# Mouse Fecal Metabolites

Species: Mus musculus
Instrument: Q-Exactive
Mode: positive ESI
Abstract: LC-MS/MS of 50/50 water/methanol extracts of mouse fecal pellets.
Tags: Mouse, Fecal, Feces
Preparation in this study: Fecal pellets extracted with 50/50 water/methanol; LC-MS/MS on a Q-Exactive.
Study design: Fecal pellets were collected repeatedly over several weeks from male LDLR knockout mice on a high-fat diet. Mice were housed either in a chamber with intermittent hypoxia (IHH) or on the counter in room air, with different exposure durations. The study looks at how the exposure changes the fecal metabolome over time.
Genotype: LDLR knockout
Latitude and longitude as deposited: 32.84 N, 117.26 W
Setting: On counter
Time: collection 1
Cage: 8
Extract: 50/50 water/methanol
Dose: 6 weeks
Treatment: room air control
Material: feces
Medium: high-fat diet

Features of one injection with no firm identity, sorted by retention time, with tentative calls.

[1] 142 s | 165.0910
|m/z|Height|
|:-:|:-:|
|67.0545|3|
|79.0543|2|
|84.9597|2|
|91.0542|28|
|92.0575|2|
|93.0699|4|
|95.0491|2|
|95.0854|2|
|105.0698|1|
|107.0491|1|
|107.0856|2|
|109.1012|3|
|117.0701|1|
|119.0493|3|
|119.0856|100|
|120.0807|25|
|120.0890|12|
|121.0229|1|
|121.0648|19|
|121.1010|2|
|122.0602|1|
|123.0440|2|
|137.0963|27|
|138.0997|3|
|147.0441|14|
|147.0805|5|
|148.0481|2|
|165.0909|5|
Precursor loses CO to 137.0963, CH2O2 to 119.0856. Tentative formulas, best first: C10H13O2+, score 0.80. Assuming C10H13O2+: main product ions: 147.0805 C10H11O+, 137.0963 C9H13O+, 121.0648 C8H9O+, 119.0856 C9H11+, 93.0699 C7H9+, 91.0542 C7H7+. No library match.

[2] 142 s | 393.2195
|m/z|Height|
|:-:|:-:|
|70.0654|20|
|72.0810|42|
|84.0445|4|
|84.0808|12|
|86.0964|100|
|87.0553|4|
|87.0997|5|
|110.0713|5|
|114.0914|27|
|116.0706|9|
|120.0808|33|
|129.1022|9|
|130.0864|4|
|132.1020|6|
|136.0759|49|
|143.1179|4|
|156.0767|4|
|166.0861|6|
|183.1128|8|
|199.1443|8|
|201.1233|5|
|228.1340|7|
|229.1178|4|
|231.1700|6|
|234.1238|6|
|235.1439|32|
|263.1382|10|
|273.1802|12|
By mass alone: 120.0808 C8H10N+, 116.0706 C5H10NO2+, 86.0964 C5H12N+, 84.0808 C5H10N+, 72.0810 C4H10N+, 70.0654 C4H8N+. Commonly read as 120.0808 (phenylalanine immonium), 86.0964 (leucine or isoleucine immonium), 70.0654 (proline immonium), though other structures fit. No formula scored well. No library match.

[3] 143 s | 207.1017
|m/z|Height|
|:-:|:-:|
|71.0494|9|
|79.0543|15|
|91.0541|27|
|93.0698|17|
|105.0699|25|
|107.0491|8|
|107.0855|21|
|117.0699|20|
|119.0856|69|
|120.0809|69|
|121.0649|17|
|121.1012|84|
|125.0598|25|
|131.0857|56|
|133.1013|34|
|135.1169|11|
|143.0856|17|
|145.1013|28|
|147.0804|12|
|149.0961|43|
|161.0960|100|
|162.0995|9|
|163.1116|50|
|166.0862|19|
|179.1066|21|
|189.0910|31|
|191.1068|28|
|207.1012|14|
Precursor loses H2O to 189.0910, CO2 to 163.1116, CH2O2 to 161.0960, C2H2O3 to 133.1013. By mass alone: 145.1013 C11H13+, 143.0856 C11H11+, 135.1169 C10H15+, 133.1013 C10H13+, 131.0857 C10H11+, 119.0856 C9H11+, 117.0699 C9H9+, 107.0855 C8H11+, 105.0699 C8H9+, 93.0698 C7H9+, 91.0541 C7H7+, 79.0543 C6H7+. Commonly read as 91.0541 (benzyl or tropylium), though other structures fit. No formula scored well. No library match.

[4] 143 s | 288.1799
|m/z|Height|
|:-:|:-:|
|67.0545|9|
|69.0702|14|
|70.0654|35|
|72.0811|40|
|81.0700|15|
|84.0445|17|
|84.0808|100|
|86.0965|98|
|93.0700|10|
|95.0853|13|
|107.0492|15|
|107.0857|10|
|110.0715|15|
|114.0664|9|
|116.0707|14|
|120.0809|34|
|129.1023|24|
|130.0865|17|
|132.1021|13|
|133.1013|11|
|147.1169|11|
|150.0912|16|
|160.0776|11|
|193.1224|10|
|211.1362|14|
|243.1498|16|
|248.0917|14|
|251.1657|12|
Best ion formula, uncertain: C14H26NO5+. Confidence 0.78.
Assigned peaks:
67.0545 = C5H7+
69.0702 = C5H9+
70.0654 = C4H8N+
72.0811 = C4H10N+
81.0700 = C6H9+
84.0445 = C4H6NO+
84.0808 = C5H10N+
86.0965 = C5H12N+
93.0700 = C7H9+
95.0853 = C7H11+
107.0492 = C7H7O+
107.0857 = C8H11+
116.0707 = C5H10NO2+
120.0809 = C8H10N+
130.0865 = C6H12NO2+
132.1021 = C6H14NO2+
133.1013 = C10H13+
147.1169 = C11H15+
150.0912 = C9H12NO+
193.1224 = C12H17O2+

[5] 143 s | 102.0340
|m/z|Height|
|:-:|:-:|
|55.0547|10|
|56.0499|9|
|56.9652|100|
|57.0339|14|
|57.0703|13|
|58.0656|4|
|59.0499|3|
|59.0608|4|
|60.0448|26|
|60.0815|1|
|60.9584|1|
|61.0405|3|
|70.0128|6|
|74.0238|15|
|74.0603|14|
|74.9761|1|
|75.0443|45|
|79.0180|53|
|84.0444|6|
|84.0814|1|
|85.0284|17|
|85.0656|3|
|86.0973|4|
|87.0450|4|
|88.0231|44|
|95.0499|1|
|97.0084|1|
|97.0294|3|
No formula scored well. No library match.

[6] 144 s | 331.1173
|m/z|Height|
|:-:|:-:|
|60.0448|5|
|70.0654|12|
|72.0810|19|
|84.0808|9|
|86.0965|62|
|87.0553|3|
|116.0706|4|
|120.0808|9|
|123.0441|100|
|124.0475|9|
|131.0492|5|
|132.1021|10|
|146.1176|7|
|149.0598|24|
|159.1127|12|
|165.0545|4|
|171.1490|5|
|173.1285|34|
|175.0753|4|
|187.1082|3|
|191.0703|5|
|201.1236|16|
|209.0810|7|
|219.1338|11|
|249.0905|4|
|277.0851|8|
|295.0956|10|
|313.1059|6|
By mass alone: 120.0808 C8H10N+, 86.0965 C5H12N+, 84.0808 C5H10N+, 72.0810 C4H10N+, 70.0654 C4H8N+. Commonly read as 86.0965 (leucine or isoleucine immonium), though other structures fit. Tentative formulas, best first: C10H25N2O6P2+, score 0.09. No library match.

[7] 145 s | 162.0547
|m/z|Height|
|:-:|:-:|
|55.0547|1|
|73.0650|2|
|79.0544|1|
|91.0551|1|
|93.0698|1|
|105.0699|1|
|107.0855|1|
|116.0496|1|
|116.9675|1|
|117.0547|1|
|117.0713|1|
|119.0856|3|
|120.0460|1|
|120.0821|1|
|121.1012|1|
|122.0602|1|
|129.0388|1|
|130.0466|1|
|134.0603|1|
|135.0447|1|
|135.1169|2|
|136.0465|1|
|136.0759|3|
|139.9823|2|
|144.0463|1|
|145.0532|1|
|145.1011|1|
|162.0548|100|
C9H8NO2+; most likely C9H7NO2 as [M+H]+. No structure assigned.

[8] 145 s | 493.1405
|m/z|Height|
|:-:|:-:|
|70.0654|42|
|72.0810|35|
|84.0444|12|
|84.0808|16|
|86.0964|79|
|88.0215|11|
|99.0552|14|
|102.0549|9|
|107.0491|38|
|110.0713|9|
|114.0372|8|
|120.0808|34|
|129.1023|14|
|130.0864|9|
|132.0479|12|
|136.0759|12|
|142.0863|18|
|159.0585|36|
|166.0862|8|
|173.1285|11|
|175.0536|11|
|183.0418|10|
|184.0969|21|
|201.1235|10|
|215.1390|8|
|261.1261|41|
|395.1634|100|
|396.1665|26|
C19H30N2O9PS+; most likely C19H29N2O9PS as [M+H]+. No structure assigned. Likely class: Carboxylic acids and derivatives. This scan alone may not settle the call. Confidence 0.85.
Assigned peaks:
70.0654 = C4H8N+
72.0810 = C4H10N+
84.0444 = C4H6NO+
84.0808 = C5H10N+
86.0964 = C5H12N+
88.0215 = C3H6NS+
99.0552 = C4H7N2O+
102.0549 = C4H8NO2+
107.0491 = C7H7O+
114.0372 = C5H8NS+
120.0808 = C8H10N+
129.1023 = C6H13N2O+
130.0864 = C6H12NO2+
132.0479 = C5H10NOS+
136.0759 = C8H10NO+
142.0863 = C7H12NO2+
159.0585 = C6H11N2OS+
166.0862 = C9H12NO2+
173.1285 = C8H17N2O2+
183.0418 = C5H12O5P+
184.0969 = C9H14NO3+
201.1235 = C9H17N2O3+
215.1390 = C10H19N2O3+
395.1634 = C19H27N2O5S+
Candidates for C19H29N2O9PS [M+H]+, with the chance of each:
CC(C)(COP(=O)(O)O)C(O)C(=O)NCCC(=O)NCCSC(=O)Cc1ccc(O)cc1 (in silico) (0.15)
not listed (0.85)

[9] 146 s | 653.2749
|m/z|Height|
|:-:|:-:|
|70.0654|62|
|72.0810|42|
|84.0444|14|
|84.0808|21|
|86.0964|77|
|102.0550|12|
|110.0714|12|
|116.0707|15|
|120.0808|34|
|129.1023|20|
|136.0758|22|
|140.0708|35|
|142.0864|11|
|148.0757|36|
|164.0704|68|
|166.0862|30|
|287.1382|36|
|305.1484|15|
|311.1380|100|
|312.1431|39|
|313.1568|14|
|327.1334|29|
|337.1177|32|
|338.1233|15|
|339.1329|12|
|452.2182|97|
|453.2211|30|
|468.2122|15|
By mass alone: 120.0808 C8H10N+, 116.0707 C5H10NO2+, 102.0550 C4H8NO2+, 86.0964 C5H12N+, 84.0808 C5H10N+, 84.0444 C4H6NO+, 72.0810 C4H10N+, 70.0654 C4H8N+. Commonly read as 120.0808 (phenylalanine immonium), 86.0964 (leucine or isoleucine immonium), 84.0808 (lysine or pipecolate immonium), though other structures fit. Tentative formulas, best first: C27H45N2O16+, score 0.14. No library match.

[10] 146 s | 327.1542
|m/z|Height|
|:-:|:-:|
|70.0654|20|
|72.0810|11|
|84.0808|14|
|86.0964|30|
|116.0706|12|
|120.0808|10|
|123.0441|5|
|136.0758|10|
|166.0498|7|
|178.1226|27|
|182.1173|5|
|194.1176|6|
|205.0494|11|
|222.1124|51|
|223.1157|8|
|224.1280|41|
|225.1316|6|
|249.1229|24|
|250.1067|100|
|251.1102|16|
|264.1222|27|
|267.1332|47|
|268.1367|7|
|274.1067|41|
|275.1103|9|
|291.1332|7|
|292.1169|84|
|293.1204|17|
Best ion formula, uncertain: C15H23N2O6+. Confidence 0.52.
Assigned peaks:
70.0654 = C4H8N+
72.0810 = C4H10N+
84.0808 = C5H10N+
86.0964 = C5H12N+
116.0706 = C5H10NO2+
120.0808 = C8H10N+
123.0441 = C7H7O2+
136.0758 = C8H10NO+
166.0498 = C8H8NO3+
178.1226 = C11H16NO+
182.1173 = C10H16NO2+
194.1176 = C11H16NO2+
222.1124 = C12H16NO3+
224.1280 = C12H18NO3+
249.1229 = C13H17N2O3+
250.1067 = C13H16NO4+
264.1222 = C14H18NO4+
267.1332 = C13H19N2O4+
274.1067 = C15H16NO4+
291.1332 = C15H19N2O4+
292.1169 = C15H18NO5+

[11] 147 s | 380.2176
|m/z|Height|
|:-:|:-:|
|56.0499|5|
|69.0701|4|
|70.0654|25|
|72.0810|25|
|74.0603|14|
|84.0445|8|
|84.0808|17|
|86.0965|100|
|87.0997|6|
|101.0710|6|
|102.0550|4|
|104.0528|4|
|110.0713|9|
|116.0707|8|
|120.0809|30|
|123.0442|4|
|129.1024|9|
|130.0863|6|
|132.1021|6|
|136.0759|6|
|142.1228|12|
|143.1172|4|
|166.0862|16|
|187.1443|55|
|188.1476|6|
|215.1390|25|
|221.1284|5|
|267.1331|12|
Tentatively Thr-Ile-Phe, CCC(C)C(NC(=O)C(N)C(C)O)C(=O)NC(Cc1ccccc1)C(=O)O or a related isomer (C19H29N3O5, [M+H]+). Likely class: Polypeptides. Confidence 0.52.
Assigned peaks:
56.0499 = C3H6N+
69.0701 = C5H9+
70.0654 = C4H8N+
72.0810 = C4H10N+
74.0603 = C3H8NO+
84.0445 = C4H6NO+
84.0808 = C5H10N+
86.0965 = C5H12N+
101.0710 = C4H9N2O+
102.0550 = C4H8NO2+
110.0713 = C5H8N3+
116.0707 = C5H10NO2+
120.0809 = C8H10N+
123.0442 = C7H7O2+
129.1024 = C6H13N2O+
130.0863 = C6H12NO2+
132.1021 = C6H14NO2+
136.0759 = C8H10NO+
142.1228 = C8H16NO+
166.0862 = C9H12NO2+
187.1443 = C9H19N2O2+
215.1390 = C10H19N2O3+
221.1284 = C12H17N2O2+
267.1331 = C13H19N2O4+
Candidates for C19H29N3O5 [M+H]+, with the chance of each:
Ile-Thr-Phe, CCC(C)C(N)C(=O)NC(C(=O)NC(Cc1ccccc1)C(=O)O)C(C)O (0.30)
Leu-Thr-Phe, CC(C)CC(N)C(=O)NC(C(=O)NC(Cc1ccccc1)C(=O)O)C(C)O (0.08)
Thr-Ile-Phe, CCC(C)C(NC(=O)C(N)C(C)O)C(=O)NC(Cc1ccccc1)C(=O)O (0.03)
not listed (0.59)

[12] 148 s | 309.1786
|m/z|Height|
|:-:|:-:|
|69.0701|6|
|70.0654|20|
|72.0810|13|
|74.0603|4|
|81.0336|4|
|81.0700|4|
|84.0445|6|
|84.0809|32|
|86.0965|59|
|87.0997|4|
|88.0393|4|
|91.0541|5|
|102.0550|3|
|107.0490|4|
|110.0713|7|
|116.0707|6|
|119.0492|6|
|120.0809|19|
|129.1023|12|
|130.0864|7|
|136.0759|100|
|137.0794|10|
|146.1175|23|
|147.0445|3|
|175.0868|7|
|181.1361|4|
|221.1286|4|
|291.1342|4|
Best ion formula, uncertain: C16H25N2O4+. The call may need more than this one scan. Confidence 0.73.
Assigned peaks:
69.0701 = C5H9+
70.0654 = C4H8N+
72.0810 = C4H10N+
84.0445 = C4H6NO+
84.0809 = C5H10N+
86.0965 = C5H12N+
88.0393 = C3H6NO2+
91.0541 = C7H7+
116.0707 = C5H10NO2+
119.0492 = C8H7O+
120.0809 = C8H10N+
129.1023 = C6H13N2O+
130.0864 = C6H12NO2+
136.0759 = C8H10NO+
146.1175 = C7H16NO2+
175.0868 = C10H11N2O+

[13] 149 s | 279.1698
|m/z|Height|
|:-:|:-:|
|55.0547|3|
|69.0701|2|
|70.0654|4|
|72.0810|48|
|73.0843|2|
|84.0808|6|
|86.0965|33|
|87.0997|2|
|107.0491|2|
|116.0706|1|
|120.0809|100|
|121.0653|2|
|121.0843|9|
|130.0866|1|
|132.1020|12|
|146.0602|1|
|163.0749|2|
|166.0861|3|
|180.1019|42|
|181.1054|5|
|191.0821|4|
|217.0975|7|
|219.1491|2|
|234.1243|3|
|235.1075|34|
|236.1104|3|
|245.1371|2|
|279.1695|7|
C15H23N2O3+; most likely C15H22N2O3 as [M+H]+. No structure assigned. Likely class: Carboxylic acids and derivatives. Confidence 0.97.
Assigned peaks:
70.0654 = C4H8N+
72.0810 = C4H10N+
84.0808 = C5H10N+
86.0965 = C5H12N+
120.0809 = C8H10N+
132.1020 = C6H14NO2+
180.1019 = C10H14NO2+
217.0975 = C12H13N2O2+
235.1075 = C12H15N2O3+
279.1695 = C15H23N2O3+ precursor
Candidates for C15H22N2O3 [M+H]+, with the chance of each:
COC(=O)C(Cc1ccccc1)NC(=O)C(N)C(C)C (0.20)
not listed (0.80)

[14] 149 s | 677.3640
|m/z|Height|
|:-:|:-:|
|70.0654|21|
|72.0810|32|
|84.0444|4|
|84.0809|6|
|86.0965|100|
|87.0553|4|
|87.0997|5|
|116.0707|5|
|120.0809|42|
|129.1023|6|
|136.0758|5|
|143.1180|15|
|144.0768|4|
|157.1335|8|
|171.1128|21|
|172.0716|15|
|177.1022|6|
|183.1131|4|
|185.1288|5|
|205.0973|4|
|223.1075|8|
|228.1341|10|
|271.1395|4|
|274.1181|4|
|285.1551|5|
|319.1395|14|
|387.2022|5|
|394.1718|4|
By mass alone: 120.0809 C8H10N+, 86.0965 C5H12N+, 84.0809 C5H10N+, 72.0810 C4H10N+, 70.0654 C4H8N+. Commonly read as 120.0809 (phenylalanine immonium), 86.0965 (leucine or isoleucine immonium), 70.0654 (proline immonium), though other structures fit. No formula scored well. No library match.

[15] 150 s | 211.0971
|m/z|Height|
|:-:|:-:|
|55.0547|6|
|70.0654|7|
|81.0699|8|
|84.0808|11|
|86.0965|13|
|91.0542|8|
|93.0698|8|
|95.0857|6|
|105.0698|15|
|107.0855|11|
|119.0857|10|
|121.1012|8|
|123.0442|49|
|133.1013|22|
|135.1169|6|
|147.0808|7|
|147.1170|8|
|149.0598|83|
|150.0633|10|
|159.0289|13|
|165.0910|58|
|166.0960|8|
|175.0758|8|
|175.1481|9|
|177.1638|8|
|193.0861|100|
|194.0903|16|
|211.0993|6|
Precursor loses H2O to 193.0861, CH2O2 to 165.0910. By mass alone: 135.1169 C10H15+, 133.1013 C10H13+, 119.0857 C9H11+, 107.0855 C8H11+, 105.0698 C8H9+, 95.0857 C7H11+, 93.0698 C7H9+, 91.0542 C7H7+, 81.0699 C6H9+, 70.0654 C4H8N+, 55.0547 C4H7+. No formula scored well. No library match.

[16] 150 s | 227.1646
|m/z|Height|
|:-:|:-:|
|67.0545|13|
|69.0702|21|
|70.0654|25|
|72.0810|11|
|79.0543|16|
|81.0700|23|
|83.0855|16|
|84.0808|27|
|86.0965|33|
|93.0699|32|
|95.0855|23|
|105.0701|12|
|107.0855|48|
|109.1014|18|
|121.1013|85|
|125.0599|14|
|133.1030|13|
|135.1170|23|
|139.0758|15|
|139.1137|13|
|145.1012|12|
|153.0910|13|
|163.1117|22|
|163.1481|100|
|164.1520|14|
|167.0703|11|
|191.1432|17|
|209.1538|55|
Precursor loses H2O to 209.1538, 2 H2O to 191.1432, CH2O2 + H2O to 163.1481. By mass alone: 163.1481 C12H19+, 135.1170 C10H15+, 109.1014 C8H13+, 107.0855 C8H11+, 95.0855 C7H11+, 93.0699 C7H9+, 83.0855 C6H11+, 81.0700 C6H9+, 79.0543 C6H7+, 69.0702 C5H9+, 67.0545 C5H7+. No formula scored well. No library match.

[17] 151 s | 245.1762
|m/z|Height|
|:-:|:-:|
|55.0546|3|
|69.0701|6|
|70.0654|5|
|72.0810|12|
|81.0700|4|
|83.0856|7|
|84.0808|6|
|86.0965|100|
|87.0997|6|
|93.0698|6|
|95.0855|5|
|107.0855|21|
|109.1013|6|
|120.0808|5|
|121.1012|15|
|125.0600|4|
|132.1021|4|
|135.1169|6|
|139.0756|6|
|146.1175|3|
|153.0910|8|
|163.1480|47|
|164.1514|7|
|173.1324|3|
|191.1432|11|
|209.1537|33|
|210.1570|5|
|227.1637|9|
By mass alone: 109.1013 C8H13+, 86.0965 C5H12N+, 84.0808 C5H10N+, 83.0856 C6H11+, 72.0810 C4H10N+, 70.0654 C4H8N+, 69.0701 C5H9+. Commonly read as 86.0965 (leucine or isoleucine immonium), though other structures fit. No formula scored well. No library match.

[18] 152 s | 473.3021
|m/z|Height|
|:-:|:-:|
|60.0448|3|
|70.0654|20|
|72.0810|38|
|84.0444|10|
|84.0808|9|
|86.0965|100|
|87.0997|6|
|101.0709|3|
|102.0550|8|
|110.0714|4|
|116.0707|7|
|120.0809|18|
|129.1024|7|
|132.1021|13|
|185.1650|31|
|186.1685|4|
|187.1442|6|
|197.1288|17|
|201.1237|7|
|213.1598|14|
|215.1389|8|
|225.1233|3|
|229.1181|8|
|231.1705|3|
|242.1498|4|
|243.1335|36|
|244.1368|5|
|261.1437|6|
By mass alone: 120.0809 C8H10N+, 116.0707 C5H10NO2+, 102.0550 C4H8NO2+, 86.0965 C5H12N+, 84.0808 C5H10N+, 84.0444 C4H6NO+, 72.0810 C4H10N+, 70.0654 C4H8N+. Commonly read as 120.0809 (phenylalanine immonium), 86.0965 (leucine or isoleucine immonium), 70.0654 (proline immonium), though other structures fit. Tentative formulas, best first: C27H41N2O5+, score 0.10. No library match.

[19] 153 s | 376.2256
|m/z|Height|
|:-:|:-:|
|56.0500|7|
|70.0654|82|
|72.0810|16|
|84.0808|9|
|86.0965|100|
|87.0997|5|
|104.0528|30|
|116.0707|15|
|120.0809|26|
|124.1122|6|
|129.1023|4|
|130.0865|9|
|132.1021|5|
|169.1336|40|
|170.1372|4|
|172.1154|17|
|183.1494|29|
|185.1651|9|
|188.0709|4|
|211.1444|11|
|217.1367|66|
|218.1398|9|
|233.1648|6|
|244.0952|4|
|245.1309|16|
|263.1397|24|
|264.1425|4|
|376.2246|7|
C20H30N3O4+; most likely C20H29N3O4 as [M+H]+. No structure assigned. Confidence 0.76.
Assigned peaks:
56.0500 = C3H6N+
70.0654 = C4H8N+
72.0810 = C4H10N+
84.0808 = C5H10N+
86.0965 = C5H12N+
116.0707 = C5H10NO2+
120.0809 = C8H10N+
124.1122 = C8H14N+
129.1023 = C6H13N2O+
130.0865 = C6H12NO2+
132.1021 = C6H14NO2+
169.1336 = C9H17N2O+
183.1494 = C10H19N2O+
185.1651 = C10H21N2O+
211.1444 = C11H19N2O2+
233.1648 = C14H21N2O+
244.0952 = C14H14NO3+
245.1309 = C19H17+
263.1397 = C14H19N2O3+
376.2246 = C20H30N3O4+ precursor
